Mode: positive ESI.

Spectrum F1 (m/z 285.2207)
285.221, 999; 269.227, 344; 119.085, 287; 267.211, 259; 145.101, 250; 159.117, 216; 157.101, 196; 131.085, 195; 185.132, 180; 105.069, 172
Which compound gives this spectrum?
Fragments: 267.211 C20H27+, 119.085 C9H11+, 105.069 C8H9+. Ion formula C20H29O+; adduct and structure open. Confidence 1.00. Retention time: 3.3 min.

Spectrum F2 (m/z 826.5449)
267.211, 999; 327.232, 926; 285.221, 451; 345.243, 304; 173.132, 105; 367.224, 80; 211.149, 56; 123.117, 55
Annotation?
By mass alone: 123.117 C9H15+. Retention time: 4.0 min.

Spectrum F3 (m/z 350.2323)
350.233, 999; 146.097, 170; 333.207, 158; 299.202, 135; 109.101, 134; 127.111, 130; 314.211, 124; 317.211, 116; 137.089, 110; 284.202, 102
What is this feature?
Precursor loses 2 H2O to 314.211. Fragments: 333.207 C20H29O4+, 314.211 C20H28NO2+, 146.097 C10H12N+, 109.101 C8H13+. Tentative composition C20H32NO4+. Confidence 0.87. Retention time: 5.5 min.

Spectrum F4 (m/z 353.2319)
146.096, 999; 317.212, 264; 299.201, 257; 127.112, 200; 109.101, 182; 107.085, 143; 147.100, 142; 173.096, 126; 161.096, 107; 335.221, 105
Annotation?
Precursor loses H2O to 335.221, 3 H2O to 299.201. Peaks explained: 299.201 C20H27O2+, 109.101 C8H13+, 107.085 C8H11+. Likely formula C20H32O5 ([M+H]+, ion C20H33O5+). Retention time: 5.9 min.

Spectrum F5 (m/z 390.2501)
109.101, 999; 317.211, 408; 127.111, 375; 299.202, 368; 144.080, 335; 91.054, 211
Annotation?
By mass alone: 144.080 C10H10N+, 109.101 C8H13+, 91.054 C7H7+. Possible markers: 91.054 (benzyl or tropylium). Retention time: 6.0 min.

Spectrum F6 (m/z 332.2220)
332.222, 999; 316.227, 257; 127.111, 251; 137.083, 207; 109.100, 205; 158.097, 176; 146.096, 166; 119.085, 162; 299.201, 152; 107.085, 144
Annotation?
Formula candidates: C20H30NO3+ (81% of fragment height). Top candidate: [M+H]+ of C20H29NO3. Assuming C20H30NO3+: assigned ions: 146.096 C10H12N+, 119.085 C9H11+, 109.100 C8H13+, 107.085 C8H11+. Retention time: 6.1 min.

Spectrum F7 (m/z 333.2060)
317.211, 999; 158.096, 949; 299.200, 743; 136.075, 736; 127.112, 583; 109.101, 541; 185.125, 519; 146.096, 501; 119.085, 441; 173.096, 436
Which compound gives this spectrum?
Assigned ions: 173.096 C12H13O+, 119.085 C9H11+, 109.101 C8H13+. Likely formula C20H28O4 ([M+H]+, ion C20H29O4+). Retention time: 6.3 min.

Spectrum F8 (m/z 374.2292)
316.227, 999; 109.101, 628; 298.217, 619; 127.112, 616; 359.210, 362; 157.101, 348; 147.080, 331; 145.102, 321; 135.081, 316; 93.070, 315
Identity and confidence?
By mass alone: 109.101 C8H13+, 93.070 C7H9+. Retention time: 6.6 min.

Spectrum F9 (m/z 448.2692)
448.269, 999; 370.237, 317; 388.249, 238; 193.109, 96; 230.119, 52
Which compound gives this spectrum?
Precursor loses C2H4O2 to 388.249. Assigned ions: 388.249 C23H34NO4+, 370.237 C23H32NO3+. Tentative composition C25H38NO6+. Confidence 0.89. Retention time: 6.6 min.
Chance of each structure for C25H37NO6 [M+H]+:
- COC(=O)C1CC23C4C5CC(O)C2(COC(C)=O)C(CCC2CCC1C23O)CN4CC5C 26%
- CCC1C2OC(=O)C(C)C2C2(C)CC(C3CC(C)C(=O)O3)N3CCCCC1C32OC(C)=O 5%
- none of these 69%

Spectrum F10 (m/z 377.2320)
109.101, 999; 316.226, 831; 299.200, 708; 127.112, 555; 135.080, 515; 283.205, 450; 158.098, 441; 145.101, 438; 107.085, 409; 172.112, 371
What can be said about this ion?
Fragment formulas: 299.200 C20H27O2+, 109.101 C8H13+. Likely formula C22H32O5 ([M+H]+, ion C22H33O5+). Confidence 0.73. Retention time: 6.6 min.

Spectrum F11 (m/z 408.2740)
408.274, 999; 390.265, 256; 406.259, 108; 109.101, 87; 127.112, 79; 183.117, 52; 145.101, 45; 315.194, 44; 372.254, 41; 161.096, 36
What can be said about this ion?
Precursor loses 2 H2O to 372.254. Assigned ions: 372.254 C23H34NO3+, 315.194 C20H27O3+, 109.101 C8H13+. Likely formula C23H37NO5 ([M+H]+, ion C23H38NO5+). Confidence 0.78. Retention time: 6.7 min.
Chance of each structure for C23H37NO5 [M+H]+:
- Norerythrostachaldine, CNCCOC(=O)C=C1CCC2C(C(O)CC3C(C)(C=O)C(O)CCC23C)C1C 29%
- CC1C(=CC(=O)N(C)CCO)CCC2C1C(O)C(=O)C1C(C)(C)C(O)CCC21C 10%
- CC1C(=CC(=O)N(C)CCO)CCC2C1C(O)CC1C(C)(C=O)C(O)CCC21C 8%
- CN(C)CCOC(=O)C=C1CCC2C(C(=O)CC3C(C)(C)C(O)CCC23C)C1O 6%
- CNCC12CC(O)C34OC5(OC)CCC3(C)C(CC=C4C1(O)CCC2CCO)C5 4%
- none of these 43%

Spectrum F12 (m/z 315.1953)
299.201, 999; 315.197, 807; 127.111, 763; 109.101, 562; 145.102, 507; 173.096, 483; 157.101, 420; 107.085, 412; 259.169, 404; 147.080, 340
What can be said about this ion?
Fragments: 173.096 C12H13O+, 109.101 C8H13+. Ion formula C20H27O3+; adduct and structure open. Confidence 1.00. Retention time: 6.7 min.

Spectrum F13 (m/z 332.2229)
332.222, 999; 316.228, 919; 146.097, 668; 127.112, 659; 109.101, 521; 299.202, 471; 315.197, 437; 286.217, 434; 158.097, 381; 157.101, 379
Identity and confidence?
Precursor loses NH3 to 315.197, CH2O2 to 286.217. By mass alone: 146.097 C10H12N+, 109.101 C8H13+. Retention time: 6.8 min.

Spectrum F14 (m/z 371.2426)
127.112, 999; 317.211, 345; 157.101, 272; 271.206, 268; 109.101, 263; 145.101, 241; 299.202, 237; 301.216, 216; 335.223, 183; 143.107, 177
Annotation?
Precursor loses 3 H2O to 317.211. Fragment formulas: 317.211 C20H29O3+, 271.206 C19H27O+, 143.107 C8H15O2+, 109.101 C8H13+. Tentative composition C20H35O6+. Confidence 0.76. Retention time: 6.9 min.

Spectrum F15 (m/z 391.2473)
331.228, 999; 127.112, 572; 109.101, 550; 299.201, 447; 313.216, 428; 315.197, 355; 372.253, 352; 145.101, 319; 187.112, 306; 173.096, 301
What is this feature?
Ion formula C23H35O5+; adduct and structure open. Confidence 0.99. Retention time: 6.9 min.

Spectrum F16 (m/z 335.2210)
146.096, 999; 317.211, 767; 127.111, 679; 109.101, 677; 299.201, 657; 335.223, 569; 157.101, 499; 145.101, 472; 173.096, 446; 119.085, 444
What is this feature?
Precursor loses H2O to 317.211, 2 H2O to 299.201. Ion formula C20H31O4+; adduct and structure open. Confidence 1.00. Retention time: 7.0 min.

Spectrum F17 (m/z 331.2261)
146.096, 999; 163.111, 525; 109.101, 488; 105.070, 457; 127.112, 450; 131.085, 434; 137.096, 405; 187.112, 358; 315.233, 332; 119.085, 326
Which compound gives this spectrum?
Fragment formulas: 163.111 C11H15O+, 137.096 C9H13O+, 109.101 C8H13+, 105.070 C8H9+. Tentative composition C21H31O3+. Confidence 0.63. Retention time: 7.0 min.

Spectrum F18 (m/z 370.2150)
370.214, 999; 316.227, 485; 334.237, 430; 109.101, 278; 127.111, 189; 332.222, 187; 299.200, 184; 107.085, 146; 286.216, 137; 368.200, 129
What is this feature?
Precursor loses HCl to 334.237. By mass alone: 109.101 C8H13+, 107.085 C8H11+. Retention time: 7.1 min.

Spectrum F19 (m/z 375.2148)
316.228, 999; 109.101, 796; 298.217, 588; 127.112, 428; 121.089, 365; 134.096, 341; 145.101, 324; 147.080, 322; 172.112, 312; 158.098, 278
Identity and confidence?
By mass alone: 172.112 C12H14N+, 134.096 C9H12N+, 109.101 C8H13+. Retention time: 7.3 min.

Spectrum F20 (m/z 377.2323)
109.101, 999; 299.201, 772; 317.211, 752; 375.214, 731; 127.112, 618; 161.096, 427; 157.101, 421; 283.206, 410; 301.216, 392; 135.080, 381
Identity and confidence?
Precursor loses C2H4O2 to 317.211. Main product ions: 317.211 C20H29O3+, 299.201 C20H27O2+, 161.096 C11H13O+, 109.101 C8H13+. Likely formula C22H32O5 ([M+H]+, ion C22H33O5+). Confidence 0.81. Retention time: 7.3 min.

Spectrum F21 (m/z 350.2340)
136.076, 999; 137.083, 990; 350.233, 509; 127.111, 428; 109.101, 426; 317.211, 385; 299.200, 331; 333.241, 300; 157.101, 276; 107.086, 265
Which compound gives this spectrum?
By mass alone: 136.076 C8H10NO+, 109.101 C8H13+, 107.086 C8H11+. Possible markers: 136.076 (tyrosine immonium). Retention time: 7.3 min.

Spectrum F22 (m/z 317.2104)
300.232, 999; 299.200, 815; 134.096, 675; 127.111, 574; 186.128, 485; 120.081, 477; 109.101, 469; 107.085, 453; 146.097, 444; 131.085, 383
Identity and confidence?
Precursor loses H2O to 299.200. By mass alone: 109.101 C8H13+, 107.085 C8H11+. Retention time: 7.4 min.

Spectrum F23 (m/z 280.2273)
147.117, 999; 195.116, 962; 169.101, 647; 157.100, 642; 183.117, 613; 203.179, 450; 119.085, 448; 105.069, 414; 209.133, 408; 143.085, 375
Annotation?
Peaks explained: 203.179 C15H23+, 119.085 C9H11+, 105.069 C8H9+. Tentative composition C17H30NO2+. Some main peaks are unassigned, so the spectrum may be mixed. Retention time: 7.4 min.

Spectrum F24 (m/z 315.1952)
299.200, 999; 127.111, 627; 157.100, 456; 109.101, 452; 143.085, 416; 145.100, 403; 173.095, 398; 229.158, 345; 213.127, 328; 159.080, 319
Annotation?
Main product ions: 229.158 C16H21O+, 213.127 C15H17O+, 173.095 C12H13O+, 109.101 C8H13+. Ion formula C20H27O3+; adduct and structure open. Confidence 1.00. Retention time: 7.5 min.

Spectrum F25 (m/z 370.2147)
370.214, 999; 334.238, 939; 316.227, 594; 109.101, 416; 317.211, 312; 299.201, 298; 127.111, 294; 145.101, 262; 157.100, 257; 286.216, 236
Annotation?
Precursor loses HCl to 334.238. By mass alone: 109.101 C8H13+. Retention time: 7.6 min.

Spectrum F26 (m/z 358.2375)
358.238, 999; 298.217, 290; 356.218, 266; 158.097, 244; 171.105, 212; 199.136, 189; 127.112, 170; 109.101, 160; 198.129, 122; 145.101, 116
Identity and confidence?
Precursor loses C2H4O2 to 298.217. Main product ions: 298.217 C20H28NO+, 109.101 C8H13+. Tentative composition C22H32NO3+. Confidence 0.89. Retention time: 7.8 min.

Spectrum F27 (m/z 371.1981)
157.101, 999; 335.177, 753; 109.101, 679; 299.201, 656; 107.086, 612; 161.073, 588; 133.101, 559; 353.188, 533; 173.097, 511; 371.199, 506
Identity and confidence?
Precursor loses H2O to 353.188, 2 H2O to 335.177. By mass alone: 109.101 C8H13+, 107.086 C8H11+. Formula candidates: C20H32ClO4+ (95% of fragment height). Retention time: 8.0 min.

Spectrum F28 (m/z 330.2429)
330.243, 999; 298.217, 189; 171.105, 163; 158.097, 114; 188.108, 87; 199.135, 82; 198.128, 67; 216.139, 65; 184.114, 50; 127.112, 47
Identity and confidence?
Precursor loses CH4O to 298.217. Retention time: 8.2 min.

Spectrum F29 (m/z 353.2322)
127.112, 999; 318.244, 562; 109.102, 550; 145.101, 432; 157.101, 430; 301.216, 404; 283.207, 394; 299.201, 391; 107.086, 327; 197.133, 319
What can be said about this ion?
Precursor loses 3 H2O to 299.201. Main product ions: 109.102 C8H13+, 107.086 C8H11+. Tentative composition C20H33O5+. Confidence 0.59. Retention time: 8.3 min.

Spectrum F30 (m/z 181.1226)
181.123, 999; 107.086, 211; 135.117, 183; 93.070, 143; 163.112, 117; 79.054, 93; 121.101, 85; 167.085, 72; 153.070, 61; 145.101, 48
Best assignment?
Precursor loses H2O to 163.112, CH2O2 to 135.117. Fragments: 135.117 C10H15+, 107.086 C8H11+. [M+H]+ of C11H16O2, probably Dihydroactinidiolide, CC1(C)CCCC2(C)OC(=O)C=C12. Confidence 0.79. Retention time: 8.3 min.
Chance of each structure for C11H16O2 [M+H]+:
- Dihydroactinidiolide, CC1(C)CCCC2(C)OC(=O)C=C12 79%
- none of these 21%

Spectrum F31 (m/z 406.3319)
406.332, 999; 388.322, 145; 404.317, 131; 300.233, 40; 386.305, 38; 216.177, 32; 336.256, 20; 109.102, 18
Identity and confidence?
Precursor loses H2O to 388.322. Fragments: 388.322 C25H42NO2+, 109.102 C8H13+. Tentative composition C25H44NO3+. Retention time: 8.4 min.

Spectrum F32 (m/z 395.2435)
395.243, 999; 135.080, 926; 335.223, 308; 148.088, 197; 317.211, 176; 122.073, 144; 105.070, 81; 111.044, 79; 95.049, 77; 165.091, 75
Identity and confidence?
Precursor loses C2H4O2 to 335.223. By mass alone: 135.080 C9H11O+, 111.044 C6H7O2+, 105.070 C8H9+. Retention time: 8.4 min.

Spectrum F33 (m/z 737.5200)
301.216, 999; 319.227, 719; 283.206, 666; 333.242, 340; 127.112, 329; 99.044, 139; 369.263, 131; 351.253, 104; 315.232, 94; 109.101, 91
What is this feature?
Fragment formulas: 369.263 C21H37O5+, 333.242 C21H33O3+, 319.227 C20H31O3+, 301.216 C20H29O2+, 283.206 C20H27O+, 99.044 C5H7O2+. Tentative composition C42H73O10+. Confidence 0.78. Retention time: 8.7 min.

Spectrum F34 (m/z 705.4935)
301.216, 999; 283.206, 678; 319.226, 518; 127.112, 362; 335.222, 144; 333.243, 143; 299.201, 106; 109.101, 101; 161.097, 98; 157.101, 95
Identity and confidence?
Formula candidates: C41H69O9+ (96% of fragment height). Top candidate: [M+H]+ of C41H68O9. Assuming C41H69O9+: fragment formulas: 319.226 C20H31O3+, 301.216 C20H29O2+, 283.206 C20H27O+. Retention time: 8.7 min.

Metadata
Source: Dictyota pinnatifida
Mass spectrometer: impact II
Preparation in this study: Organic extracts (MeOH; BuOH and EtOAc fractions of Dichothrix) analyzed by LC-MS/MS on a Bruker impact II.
Dataset: Sea Urchin Feeding studies
